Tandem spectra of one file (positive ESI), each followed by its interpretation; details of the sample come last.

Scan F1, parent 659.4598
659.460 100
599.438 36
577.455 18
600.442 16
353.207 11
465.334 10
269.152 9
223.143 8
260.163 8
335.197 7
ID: Likely formula C36H64N2O7 ([M+Na]+, ion C36H64N2NaO7+). Likely class: Carboxylic acids and derivatives. It comes off at 10.1 min.
Peak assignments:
- 659.460 C36H64N2NaO7+ precursor
- 599.438 C34H60N2NaO5+ (loss of C2H4O2)
- 223.143 C12H19N2O2+

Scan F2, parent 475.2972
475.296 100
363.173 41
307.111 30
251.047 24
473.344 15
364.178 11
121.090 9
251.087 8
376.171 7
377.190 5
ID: Likely formula C28H43O4P ([M+H]+, ion C28H44O4P+). Likely class: Organic phosphoric acids and derivatives. It comes off at 10.4 min.
Possible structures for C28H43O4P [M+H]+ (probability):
- CC(C)(C)CC(C)(C)c1ccc(OP(=O)(O)Oc2ccc(C(C)(C)CC(C)(C)C)cc2)cc1 (0.39)
- bis(2,4-ditert-butylphenyl) hydrogen phosphate, CC(C)(C)c1ccc(OP(=O)(O)Oc2ccc(C(C)(C)C)cc2C(C)(C)C)c(C(C)(C)C)c1 (0.06)
- bis(4-octylphenyl) hydrogen phosphate, CCCCCCCCc1ccc(OP(=O)(O)Oc2ccc(CCCCCCCC)cc2)cc1 (0.05)
- CC(C)C(c1ccc(OP(=O)(O)Oc2ccc(C(C(C)C)C(C)(C)C)cc2)cc1)C(C)(C)C (0.04)
- something else (0.46)
Peak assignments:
- 475.296 C28H44O4P+ precursor
- 377.190 C21H30O4P+ (loss of C7H14)
- 363.173 C20H28O4P+
- 307.111 C16H20O4P+

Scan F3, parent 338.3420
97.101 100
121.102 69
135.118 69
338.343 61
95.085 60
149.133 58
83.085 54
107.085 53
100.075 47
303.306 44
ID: Likely formula C22H43NO ([M+H]+, ion C22H44NO+). Likely class: Fatty Acyls. It comes off at 9.9 min.
Peak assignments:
- 338.343 C22H44NO+ precursor
- 149.133 C11H17+
- 135.118 C10H15+
- 121.102 C9H13+
- 107.085 C8H11+
- 100.075 C5H10NO+
- 97.101 C7H13+
- 95.085 C7H11+
- 83.085 C6H11+

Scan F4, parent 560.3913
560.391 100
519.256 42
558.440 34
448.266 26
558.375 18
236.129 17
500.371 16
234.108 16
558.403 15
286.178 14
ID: Best ion formula, uncertain: C31H55NNaO6+. This scan alone may not settle the call. It comes off at 9.8 min.

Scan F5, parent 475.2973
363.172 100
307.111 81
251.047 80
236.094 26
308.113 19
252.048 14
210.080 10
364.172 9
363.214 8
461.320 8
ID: [M+H]+ of C28H43O4P; best candidate, uncertain: bis(2,4-ditert-butylphenyl) hydrogen phosphate, CC(C)(C)c1ccc(OP(=O)(O)Oc2ccc(C(C)(C)C)cc2C(C)(C)C)c(C(C)(C)C)c1. Likely class: Organic phosphoric acids and derivatives. This scan alone may not settle the call. It comes off at 10.0 min.
Possible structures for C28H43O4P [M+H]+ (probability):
- bis(2,4-ditert-butylphenyl) hydrogen phosphate, CC(C)(C)c1ccc(OP(=O)(O)Oc2ccc(C(C)(C)C)cc2C(C)(C)C)c(C(C)(C)C)c1 (0.54)
- something else (0.46)
Peak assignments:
- 363.172 C20H28O4P+
- 307.111 C16H20O4P+

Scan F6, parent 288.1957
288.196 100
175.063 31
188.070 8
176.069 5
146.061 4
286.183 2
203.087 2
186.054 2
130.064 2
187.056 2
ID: Ion formula C18H26NO2+; adduct and structure open. This scan alone may not settle the call. It comes off at 10.2 min.
Peak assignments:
- 288.196 C18H26NO2+ precursor
- 188.070 C11H10NO2+
- 175.063 C10H9NO2+•
- 146.061 C9H8NO+

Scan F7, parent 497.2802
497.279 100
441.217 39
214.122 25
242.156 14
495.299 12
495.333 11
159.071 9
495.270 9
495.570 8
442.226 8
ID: Best ion formula, uncertain: C24H41N4O5S+. This scan alone may not settle the call. It comes off at 10.0 min.
Possible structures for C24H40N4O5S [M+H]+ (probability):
- Cc1c(C)c(S(=O)(=O)NC(N)=NCCCC(N)C(=O)OC(C)(C)C)c(C)c2c1OC(C)(C)CC2 (0.34)
- something else (0.66)
Peak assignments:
- 497.279 C24H41N4O5S+ precursor
- 442.226 C20H34N4O5S+•
- 441.217 C20H33N4O5S+ (loss of C4H8)
- 214.122 C14H16NO+

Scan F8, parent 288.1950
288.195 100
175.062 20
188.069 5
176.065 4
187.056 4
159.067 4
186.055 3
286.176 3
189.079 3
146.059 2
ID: Ion formula C18H26NO2+; adduct and structure open. Likely class: Quinolines and derivatives. This scan alone may not settle the call. It comes off at 9.9 min.
Peak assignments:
- 288.195 C18H26NO2+ precursor
- 189.079 C11H11NO2+•
- 188.069 C11H10NO2+
- 175.062 C10H9NO2+•
- 159.067 C10H9NO+•
- 146.059 C9H8NO+

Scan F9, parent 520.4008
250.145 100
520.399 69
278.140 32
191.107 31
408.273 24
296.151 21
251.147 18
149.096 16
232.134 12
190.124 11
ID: Best ion formula, uncertain: C28H58NO5S+. This scan alone may not settle the call. It comes off at 10.2 min.

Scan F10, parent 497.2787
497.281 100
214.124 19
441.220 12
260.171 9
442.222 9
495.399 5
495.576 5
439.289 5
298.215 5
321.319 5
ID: [M+H]+ of C24H40N4O5S; best candidate, uncertain: Cc1c(C)c(S(=O)(=O)NC(N)=NCCCC(N)C(=O)OC(C)(C)C)c(C)c2c1OC(C)(C)CC2. This scan alone may not settle the call. It comes off at 10.0 min.
Possible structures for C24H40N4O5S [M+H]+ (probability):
- Cc1c(C)c(S(=O)(=O)NC(N)=NCCCC(N)C(=O)OC(C)(C)C)c(C)c2c1OC(C)(C)CC2 (0.51)
- Cc1c(C)c(S(=O)(=O)NC(N)=NCCCCNC(=O)OC(C)(C)C)c(C)c2c1OC(C)(C)CC2 (0.04)
- something else (0.45)
Peak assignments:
- 497.281 C24H41N4O5S+ precursor
- 442.222 C20H34N4O5S+•
- 439.289 C22H39N4O5+ (loss of C2H2S)

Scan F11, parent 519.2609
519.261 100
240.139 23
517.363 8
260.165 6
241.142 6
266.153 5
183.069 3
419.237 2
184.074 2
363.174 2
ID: Best ion formula, uncertain: C24H40N4NaO5S+. This ion alone may not settle the call. It comes off at 9.9 min.
Peak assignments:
- 519.261 C24H40N4NaO5S+ precursor
- 419.237 C23H35N2O3S+
- 260.165 C16H22NO2+

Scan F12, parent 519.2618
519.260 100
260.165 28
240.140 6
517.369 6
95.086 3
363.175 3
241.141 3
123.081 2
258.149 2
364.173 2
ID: Best ion formula, uncertain: C24H40N4NaO5S+. This ion alone may not settle the call. It comes off at 10.0 min.
Peak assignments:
- 519.260 C24H40N4NaO5S+ precursor
- 364.173 C23H26NOS+
- 260.165 C16H22NO2+
- 123.081 C8H11O+
- 95.086 C7H11+

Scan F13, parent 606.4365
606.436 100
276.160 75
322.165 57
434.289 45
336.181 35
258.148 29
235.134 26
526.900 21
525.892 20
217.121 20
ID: Ranked ion formulas (unconfirmed): C35H60NO7+, score 0.40. It comes off at 10.0 min.

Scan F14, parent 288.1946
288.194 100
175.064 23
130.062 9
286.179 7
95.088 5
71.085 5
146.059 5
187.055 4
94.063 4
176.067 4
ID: Best ion formula, uncertain: C18H26NO2+. It comes off at 10.5 min.

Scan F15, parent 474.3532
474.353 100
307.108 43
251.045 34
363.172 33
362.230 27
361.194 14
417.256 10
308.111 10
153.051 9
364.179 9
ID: Not annotated. It comes off at 9.9 min.

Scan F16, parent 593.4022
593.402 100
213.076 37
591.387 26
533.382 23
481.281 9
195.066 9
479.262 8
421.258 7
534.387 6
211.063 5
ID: [M+Na]+ of C32H58O8; best candidate, uncertain: tris(2-ethylhexyl) 2-acetyloxypropane-1,2,3-tricarboxylate, CCCCC(CC)COC(=O)CC(CC(=O)OCC(CC)CCCC)(OC(C)=O)C(=O)OCC(CC)CCCC. Likely class: Carboxylic acids and derivatives. It comes off at 10.2 min.
Possible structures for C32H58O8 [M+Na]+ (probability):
- tris(2-ethylhexyl) 2-acetyloxypropane-1,2,3-tricarboxylate, CCCCC(CC)COC(=O)CC(CC(=O)OCC(CC)CCCC)(OC(C)=O)C(=O)OCC(CC)CCCC (0.56)
- CC(=O)OC(CC(=O)OCCCCCC(C)C)(CC(=O)OCCCCCC(C)C)C(=O)OCCCCCC(C)C (0.06)
- something else (0.38)
Peak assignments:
- 593.402 C32H58NaO8+ precursor
- 479.262 C24H40NaO8+
- 421.258 C22H38NaO6+
- 213.076 C10H13O5+

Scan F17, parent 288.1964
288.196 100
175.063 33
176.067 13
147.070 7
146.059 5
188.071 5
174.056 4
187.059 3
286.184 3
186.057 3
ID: Ion formula C18H26NO2+; adduct and structure open. Likely class: Quinolines and derivatives. This scan alone may not settle the call. It comes off at 9.9 min.
Peak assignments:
- 288.196 C18H26NO2+ precursor
- 188.071 C11H10NO2+
- 175.063 C10H9NO2+•
- 146.059 C9H8NO+

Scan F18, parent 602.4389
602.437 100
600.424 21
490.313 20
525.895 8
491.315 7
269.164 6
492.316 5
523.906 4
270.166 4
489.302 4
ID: Best ion formula, uncertain: C34H61NNaO6+. This scan alone may not settle the call. It comes off at 10.3 min.

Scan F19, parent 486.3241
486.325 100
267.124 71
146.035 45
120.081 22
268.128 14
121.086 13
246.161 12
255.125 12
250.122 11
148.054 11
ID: By mass alone: 121.086 C5H13O3+, 120.081 C8H10N+. Commonly read as 120.081 (phenylalanine immonium), though other structures fit. It comes off at 10.5 min.

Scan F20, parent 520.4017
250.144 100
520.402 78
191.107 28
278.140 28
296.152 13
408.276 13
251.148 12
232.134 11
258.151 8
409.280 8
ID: Best ion formula, uncertain: C28H58NO5S+. This scan alone may not settle the call. It comes off at 10.2 min.

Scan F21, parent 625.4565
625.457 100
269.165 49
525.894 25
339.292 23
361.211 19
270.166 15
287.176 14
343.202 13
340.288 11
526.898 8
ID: Unknown. It comes off at 10.4 min.

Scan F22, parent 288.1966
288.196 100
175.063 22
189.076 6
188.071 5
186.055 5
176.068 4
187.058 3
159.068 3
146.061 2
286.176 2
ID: Ion formula C18H26NO2+; adduct and structure open. This scan alone may not settle the call. It comes off at 10.3 min.
Peak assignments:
- 288.196 C18H26NO2+ precursor
- 188.071 C11H10NO2+
- 175.063 C10H9NO2+•
- 159.068 C10H9NO+•

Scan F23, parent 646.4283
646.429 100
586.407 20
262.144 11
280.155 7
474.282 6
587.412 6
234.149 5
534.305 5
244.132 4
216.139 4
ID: Best ion formula, uncertain: C35H61NNaO8+. It comes off at 9.7 min.
Peak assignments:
- 646.429 C35H61NNaO8+ precursor
- 586.407 C33H57NNaO6+ (loss of C2H4O2)
- 534.305 C27H45NNaO8+
- 474.282 C25H41NNaO6+
- 280.155 C15H22NO4+
- 262.144 C15H20NO3+
- 244.132 C15H18NO2+
- 234.149 C14H20NO2+
- 216.139 C14H18NO+

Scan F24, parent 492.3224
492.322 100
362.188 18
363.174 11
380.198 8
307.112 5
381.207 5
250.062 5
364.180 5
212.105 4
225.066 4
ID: Best ion formula, uncertain: C28H47NO4P+. This ion alone may not settle the call. It comes off at 9.9 min.
Peak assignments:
- 492.322 C28H47NO4P+ precursor
- 381.207 C20H32NO4P+•
- 380.198 C20H31NO4P+
- 363.174 C20H28O4P+
- 362.188 C20H29NO3P+
- 250.062 C12H13NO3P+
- 225.066 C11H14O3P+
- 212.105 C7H19NO4P+

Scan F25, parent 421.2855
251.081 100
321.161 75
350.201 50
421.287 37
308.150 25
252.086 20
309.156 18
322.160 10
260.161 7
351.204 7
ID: Ranked ion formulas (unconfirmed): C27H37N2O2+, score 0.16. It comes off at 10.6 min.

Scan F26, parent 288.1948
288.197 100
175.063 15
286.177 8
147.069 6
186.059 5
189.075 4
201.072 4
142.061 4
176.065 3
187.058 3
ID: Ion formula C18H26NO2+; adduct and structure open. This scan alone may not settle the call. It comes off at 10.5 min.

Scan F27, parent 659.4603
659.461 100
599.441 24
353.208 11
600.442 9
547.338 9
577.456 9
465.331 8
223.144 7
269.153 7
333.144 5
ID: Likely formula C36H64N2O7 ([M+Na]+, ion C36H64N2NaO7+). Likely class: Carboxylic acids and derivatives. It comes off at 10.0 min.
Peak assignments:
- 659.461 C36H64N2NaO7+ precursor
- 269.153 C18H21O2+
- 223.144 C12H19N2O2+

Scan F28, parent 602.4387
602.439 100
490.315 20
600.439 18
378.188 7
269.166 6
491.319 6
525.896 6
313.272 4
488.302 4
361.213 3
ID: Best ion formula, uncertain: C34H61NNaO6+. It comes off at 10.3 min.

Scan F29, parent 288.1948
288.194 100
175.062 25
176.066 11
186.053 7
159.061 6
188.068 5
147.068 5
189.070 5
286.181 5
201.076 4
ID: Ion formula C18H26NO2+; adduct and structure open. This scan alone may not settle the call. It comes off at 10.5 min.

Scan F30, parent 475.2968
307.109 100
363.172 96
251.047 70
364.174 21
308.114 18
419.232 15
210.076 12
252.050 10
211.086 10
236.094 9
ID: [M+H]+ of C28H43O4P; best candidate, uncertain: bis(2,4-ditert-butylphenyl) hydrogen phosphate, CC(C)(C)c1ccc(OP(=O)(O)Oc2ccc(C(C)(C)C)cc2C(C)(C)C)c(C(C)(C)C)c1. Likely class: Organic phosphoric acids and derivatives. It comes off at 10.1 min.
Possible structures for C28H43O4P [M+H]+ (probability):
- bis(2,4-ditert-butylphenyl) hydrogen phosphate, CC(C)(C)c1ccc(OP(=O)(O)Oc2ccc(C(C)(C)C)cc2C(C)(C)C)c(C(C)(C)C)c1 (0.68)
- something else (0.32)
Peak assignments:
- 419.232 C24H36O4P+ (loss of C4H8)
- 363.172 C20H28O4P+
- 307.109 C16H20O4P+
- 251.047 C12H12O4P+

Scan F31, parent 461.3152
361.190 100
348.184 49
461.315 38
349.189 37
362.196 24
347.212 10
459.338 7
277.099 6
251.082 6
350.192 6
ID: Likely formula C30H40N2O2 ([M+H]+, ion C30H41N2O2+). It comes off at 10.4 min.
Peak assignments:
- 461.315 C30H41N2O2+ precursor
- 361.190 C23H25N2O2+
- 349.189 C22H25N2O2+
- 348.184 C22H24N2O2+•
- 347.212 C23H27N2O+
- 251.082 C15H11N2O2+

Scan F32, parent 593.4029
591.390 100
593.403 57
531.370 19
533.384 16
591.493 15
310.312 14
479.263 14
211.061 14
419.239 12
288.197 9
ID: Best ion formula, uncertain: C32H58NaO8+. This scan alone may not settle the call. It comes off at 10.2 min.

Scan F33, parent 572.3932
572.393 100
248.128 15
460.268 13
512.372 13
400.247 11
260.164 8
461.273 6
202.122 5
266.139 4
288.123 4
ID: Best ion formula, uncertain: C32H55NNaO6+. It comes off at 9.9 min.
Peak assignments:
- 572.393 C32H55NNaO6+ precursor
- 460.268 C24H39NNaO6+
- 400.247 C22H35NNaO4+
- 288.123 C16H18NO4+
- 266.139 C14H20NO4+
- 260.164 C16H22NO2+
- 248.128 C14H18NO3+
- 202.122 C13H16NO+

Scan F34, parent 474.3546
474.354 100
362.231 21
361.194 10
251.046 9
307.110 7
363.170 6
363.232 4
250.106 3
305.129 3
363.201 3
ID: Best ion formula, uncertain: C29H48NO4+. This scan alone may not settle the call. It comes off at 9.8 min.

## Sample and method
Organism: Pseudomonas aeruginosa
Acquired on: impact
Sample: setting: static 24-well plate, 37 C; time: 72 h; medium: Winstanley artificial sputum medium; porcine gastric mucin % w/v: 0.5; strain: PAO1
Title: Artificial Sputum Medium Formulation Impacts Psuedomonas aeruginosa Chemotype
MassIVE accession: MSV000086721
